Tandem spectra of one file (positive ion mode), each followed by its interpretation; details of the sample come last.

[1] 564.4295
peaks = [(102.9838, 0.03), (120.9948, 0.20, "C3H5O3S+"), (167.1772, 0.03), (193.0156, 0.15, "C6H9O5S+"), (211.0233, 0.06), (289.1833, 0.14, "C15H29O3S+"), (361.2025, 0.12), (379.2131, 0.15, "C18H35O6S+"), (547.3991, 0.84, "C30H59O6S+ (NH3 lost)"), (562.6478, 0.02), (564.4255, 1.00, "precursor")]
Annotation: Tentatively Propanoic acid, 3,3'-sulfonylbis-, didodecyl ester, CCCCCCCCCCCCOC(=O)CCS(=O)(=O)CCC(=O)OCCCCCCCCCCCC or a related isomer (C30H58O6S, [M+NH4]+). Confidence 0.61. RT = 5.9 min.
Candidates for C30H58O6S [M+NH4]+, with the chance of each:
Propanoic acid, 3,3'-sulfonylbis-, didodecyl ester, CCCCCCCCCCCCOC(=O)CCS(=O)(=O)CCC(=O)OCCCCCCCCCCCC: 0.61
other: 0.39

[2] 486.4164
peaks = [(57.0712, 0.05), (59.0633, 0.04), (71.0873, 0.06), (85.1039, 0.04), (95.0878, 0.03), (99.0760, 0.02), (101.0218, 0.06, "C4H5O3+"), (141.1609, 0.02), (155.1824, 0.04), (169.1959, 0.08), (174.1517, 0.05), (183.2092, 0.05, "C13H27+"), (199.0938, 0.12), (253.2876, 0.39, "C18H37+"), (317.2825, 0.06), (319.2987, 0.50), (323.3340, 0.03), (335.2928, 0.04), (353.3023, 0.27, "C22H41O3+"), (353.3384, 0.07, "C23H45O2+"), (385.3411, 0.02), (385.3575, 0.06), (433.3801, 0.04), (433.4212, 0.04), (437.3882, 0.03), (437.4249, 0.04), (451.3462, 0.02), (451.3852, 0.02), (451.4073, 0.07), (451.4299, 0.02), (468.4132, 0.02), (469.3879, 1.00, "C28H53O5+ (NH3 lost)"), (469.4371, 0.07)]
Annotation: C28H56NO5+; most likely C28H52O5 as [M+NH4]+. No structure assigned. A better scan would help confirm this. Confidence 0.88. RT = 5.9 min

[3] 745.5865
peaks = [(184.0720, 0.15, "C5H15NO4P+"), (308.2981, 0.03), (601.5180, 0.06), (602.5226, 0.90, "C35H73NO4P+"), (727.5734, 0.02), (728.5319, 0.14), (745.5779, 1.00, "precursor")]
Annotation: A weak lead: SM 36:2;O3, C41H82N2O7P, [M]+. Confidence 0.62. RT = 5.9 min

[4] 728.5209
peaks = [(146.9811, 0.03, "C2H5NaO4P+"), (523.4705, 0.06), (545.4546, 0.10), (669.4468, 0.18, "C35H67NaO8P+ (C3H9N lost)"), (726.1974, 0.01), (728.5203, 1.00, "precursor")]
Annotation: C38H76NNaO8P+; most likely C38H76NO8P as [M+Na]+. No structure assigned. Likely class: Glycerophospholipids. Confidence 0.75. RT = 6.1 min

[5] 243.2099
peaks = [(50.0177, 0.01), (67.0585, 0.03), (79.0566, 0.02), (81.0730, 0.05), (91.0541, 0.02, "C7H7+"), (93.0703, 0.06, "C7H9+"), (95.0855, 0.03, "C7H11+"), (105.0668, 0.01), (105.0733, 0.01), (107.0841, 0.01, "C8H11+"), (109.0976, 0.02), (119.0876, 0.03), (121.0966, 0.04), (131.0856, 0.02, "C10H11+"), (133.0997, 0.05, "C10H13+"), (134.0669, 0.02), (135.1160, 0.06, "C10H15+"), (135.1335, 0.02), (145.1007, 0.04, "C11H13+ (C7H14 lost)"), (147.1163, 0.10, "C11H15+ (C7H12 lost)"), (149.1292, 0.03), (159.1180, 0.05), (161.1324, 0.16, "C12H17+ (C6H10 lost)"), (173.1303, 0.05), (187.1496, 0.10), (201.1610, 0.03), (243.2103, 1.00, "precursor")]
Annotation: Best ion formula, uncertain: C18H27+. A better scan would help confirm this. Confidence 0.83. RT = 6.1 min

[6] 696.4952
peaks = [(121.1065, 0.01), (131.0840, 0.01), (147.1176, 0.01), (161.1331, 0.01), (292.3044, 0.01), (305.2852, 0.01), (307.2257, 0.18, "C19H31O3+"), (309.2394, 0.03, "C19H33O3+"), (311.2395, 0.01), (333.2503, 0.02), (336.2265, 0.03, "C16H35NO4P+"), (336.2448, 0.01), (361.2701, 0.07, "C23H37O3+"), (361.2995, 0.01), (390.2759, 0.13, "C20H41NO4P+"), (484.2782, 0.01), (551.4903, 0.01), (551.5218, 0.01), (552.4850, 0.01), (552.5109, 0.01, "C38H66NO+"), (553.5024, 0.01), (553.5269, 0.04), (555.4818, 0.11), (623.3755, 0.01), (638.4784, 0.01), (678.4848, 0.02, "C39H69NO6P+ (H2O lost)"), (679.4539, 0.04), (696.4957, 1.00, "precursor")]
Annotation: A weak lead: PE O-34:5, C39H70NO7P, [M+H]+. Confidence 0.58. RT = 6.1 min

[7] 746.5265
peaks = [(184.0727, 0.06, "C5H15NO4P+"), (185.0771, 0.01), (186.0754, 0.01), (264.2684, 0.01), (310.2730, 0.04, "C19H36NO2+"), (311.2551, 0.01, "C19H35O3+"), (339.2886, 0.24, "C21H39O3+"), (359.2628, 0.01), (361.2719, 0.01, "C23H37O3+"), (362.2440, 0.06), (385.2734, 0.15, "C25H37O3+"), (386.2408, 0.01), (408.2495, 0.01), (506.2892, 0.01), (508.2845, 0.01), (549.4780, 0.01), (561.5269, 0.02), (605.4931, 0.06), (687.4202, 0.02), (728.5071, 0.01), (728.5657, 0.01), (746.5294, 1.00, "precursor")]
Annotation: A weak lead: PS O-34:2, C40H76NO9P, [M+H]+. Confidence 0.56. RT = 6.1 min

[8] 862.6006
peaks = [(262.2530, 0.04), (264.2647, 0.05), (559.5041, 0.04, "C37H67O3+"), (584.5731, 0.06), (602.5843, 0.17, "C40H76NO2+"), (620.6022, 0.03), (677.5488, 0.55), (759.4324, 0.02), (764.6351, 1.00, "C46H86NO7+ (H2O4S lost)"), (782.6487, 0.28, "C46H88NO8+ (SO3 lost)"), (802.4675, 0.07)]
Annotation: Probably SHexCer 40:2;O2, C46H87NO11S, as [M+H]+. A better scan would help confirm this. Confidence 0.83. RT = 6.3 min

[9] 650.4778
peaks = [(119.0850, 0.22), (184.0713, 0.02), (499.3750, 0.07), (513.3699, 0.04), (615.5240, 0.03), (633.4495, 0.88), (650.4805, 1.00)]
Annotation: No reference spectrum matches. Formula: undetermined. Precursor loses NH3 to 633.4495. Low-mass fragments fit 119.0850 C9H11+. RT = 6.0 min

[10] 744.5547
peaks = [(184.0719, 0.14, "C5H15NO4P+"), (339.2892, 0.02), (601.5201, 0.65, "C39H69O4+"), (603.5291, 0.03, "C39H71O4+"), (727.5287, 0.07, "C41H76O8P+ (NH3 lost)"), (744.5552, 1.00, "precursor")]
Annotation: Best ion formula, uncertain: C41H79NO8P+. Likely class: Glycerophospholipids. Confidence 0.77. RT = 6.0 min

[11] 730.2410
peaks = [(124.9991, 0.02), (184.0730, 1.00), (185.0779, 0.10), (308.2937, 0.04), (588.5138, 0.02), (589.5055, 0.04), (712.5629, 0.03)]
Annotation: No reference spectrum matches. Tentative formulas, best first: C26H45NNaO21+ 0.19. RT = 6.2 min

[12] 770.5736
peaks = [(184.0723, 0.14, "C5H15NO4P+"), (311.2577, 0.03, "C19H35O3+"), (337.2729, 0.03, "C21H37O3+"), (339.2900, 0.01), (573.4850, 0.07, "C37H65O4+"), (580.5427, 0.01), (581.5349, 0.03), (591.4946, 0.04, "C37H67O5+"), (627.5342, 0.17, "C41H71O4+"), (655.5671, 0.01), (711.4366, 0.04), (752.6021, 0.01), (753.5173, 0.01), (753.5488, 0.02), (768.1025, 0.01), (770.5682, 1.00, "precursor")]
Annotation: Best ion formula, uncertain: C43H81NO8P+. A better scan would help confirm this. Confidence 0.57. RT = 6.2 min

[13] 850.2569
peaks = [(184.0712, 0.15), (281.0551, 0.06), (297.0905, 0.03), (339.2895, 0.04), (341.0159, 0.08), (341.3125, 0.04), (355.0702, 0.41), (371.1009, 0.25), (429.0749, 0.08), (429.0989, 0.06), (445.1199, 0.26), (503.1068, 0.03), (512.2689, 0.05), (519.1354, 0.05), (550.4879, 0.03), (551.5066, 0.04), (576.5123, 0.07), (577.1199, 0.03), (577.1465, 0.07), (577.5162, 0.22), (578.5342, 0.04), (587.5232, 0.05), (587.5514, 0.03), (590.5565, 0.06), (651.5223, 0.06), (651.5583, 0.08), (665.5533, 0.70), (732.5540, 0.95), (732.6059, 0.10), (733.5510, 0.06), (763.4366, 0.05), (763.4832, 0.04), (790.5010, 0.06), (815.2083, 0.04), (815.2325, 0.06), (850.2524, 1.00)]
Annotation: Likely siloxane background ion. A better scan would help confirm this. Confidence 0.91. RT = 6.2 min

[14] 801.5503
peaks = [(184.0720, 0.02), (219.1737, 0.76, "C15H23O+"), (616.5377, 0.02), (728.4651, 0.02), (784.5265, 0.16, "C48H70N3O6+ (NH3 lost)"), (801.5530, 1.00, "precursor")]
Annotation: Tentatively Irganox 3114, CC(C)(C)c1cc(Cn2c(=O)n(Cc3cc(C(C)(C)C)c(O)c(C(C)(C)C)c3)c(=O)n(Cc3cc(C(C)(C)C)c(O)c(C(C)(C)C)c3)c2=O)cc(C(C)(C)C)c1O (C48H69N3O6, [M+NH4]+). Likely class: Benzene and substituted derivatives. Confidence 0.65. RT = 5.9 min.
Candidates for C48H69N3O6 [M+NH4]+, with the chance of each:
Irganox 3114, CC(C)(C)c1cc(Cn2c(=O)n(Cc3cc(C(C)(C)C)c(O)c(C(C)(C)C)c3)c(=O)n(Cc3cc(C(C)(C)C)c(O)c(C(C)(C)C)c3)c2=O)cc(C(C)(C)C)c1O: 0.65
other: 0.35

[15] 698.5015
peaks = [(119.0848, 0.11, "C9H11+"), (135.0810, 0.02), (264.2649, 0.04), (267.2675, 0.07, "C18H35O+"), (282.2791, 0.05, "C18H36NO+"), (395.3242, 0.01), (413.3247, 0.26, "C24H45O5+"), (509.3947, 0.02), (518.5003, 0.02), (520.5026, 0.02), (529.3880, 0.18, "C33H53O5+"), (536.5017, 0.01), (547.4024, 0.50, "C36H53NO3+•"), (561.3629, 0.02), (638.2961, 0.01), (663.4500, 0.04), (680.5505, 0.10), (681.4754, 0.63), (696.2405, 0.01), (698.5010, 1.00, "precursor")]
Annotation: Best ion formula, uncertain: C42H68NO7+. Confidence 0.64. RT = 5.9 min

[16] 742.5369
peaks = [(184.0730, 0.05, "C5H15NO4P+"), (203.1763, 0.01), (287.2328, 0.01), (311.2518, 0.01), (313.2703, 0.03, "C19H37O3+"), (339.2840, 0.01), (341.3089, 0.02), (352.3579, 0.01), (421.2699, 0.02, "C21H42O6P+"), (553.5054, 0.02), (563.4690, 0.01), (599.5001, 0.28, "C39H67O4+"), (600.5020, 0.01), (601.4897, 0.02), (601.5153, 0.06, "C39H69O4+"), (603.5356, 0.01), (613.5076, 0.01), (627.5377, 0.11), (724.5427, 0.01), (724.5693, 0.01), (724.6388, 0.01), (725.5102, 0.08, "C41H74O8P+ (NH3 lost)"), (725.5508, 0.02), (740.1790, 0.01), (742.5390, 1.00, "precursor")]
Annotation: Best ion formula, uncertain: C41H77NO8P+. Likely class: Glycerophospholipids. Confidence 0.89. RT = 5.9 min

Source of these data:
Source: Mus musculus
Time: 24 weeks of age
Treatment: high-fat diet, diet reversed to control
Strain: C57BL/6
Material: sciatic nerve
Data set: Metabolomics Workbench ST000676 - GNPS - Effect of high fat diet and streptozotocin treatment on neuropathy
